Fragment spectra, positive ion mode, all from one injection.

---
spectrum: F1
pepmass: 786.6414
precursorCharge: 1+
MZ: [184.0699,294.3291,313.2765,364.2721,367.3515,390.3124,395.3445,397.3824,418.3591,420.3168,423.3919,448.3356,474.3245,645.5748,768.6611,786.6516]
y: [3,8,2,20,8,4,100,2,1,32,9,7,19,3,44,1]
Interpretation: Ion formula C45H89NO7P+; adduct and structure open. Likely class: Glycerophospholipids. A better scan would help confirm this. RT 24.9 min.

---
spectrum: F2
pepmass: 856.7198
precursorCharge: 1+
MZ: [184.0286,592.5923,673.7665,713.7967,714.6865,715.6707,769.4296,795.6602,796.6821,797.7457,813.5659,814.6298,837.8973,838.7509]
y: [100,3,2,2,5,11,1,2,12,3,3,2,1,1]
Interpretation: Best ion formula, uncertain: C50H99NO7P+. A better scan would help confirm this. RT 24.9 min.

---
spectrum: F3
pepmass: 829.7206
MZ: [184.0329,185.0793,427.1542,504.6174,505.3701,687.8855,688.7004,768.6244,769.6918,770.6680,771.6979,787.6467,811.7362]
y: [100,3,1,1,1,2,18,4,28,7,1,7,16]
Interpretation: Precursor loses C2H8NO4P to 688.7004. Likely the lipid PE-Cer 46:1;O2 (C48H97N2O6P, [M+H]+). A better scan would help confirm this. RT 24.9 min.

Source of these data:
Species: Homo sapiens
MS platform: LTQ Orbitrap Velos
This injection: strain: HEK293T; treatment: viral protein NSP6 plasmid; time: 48 h; material: cells
Title: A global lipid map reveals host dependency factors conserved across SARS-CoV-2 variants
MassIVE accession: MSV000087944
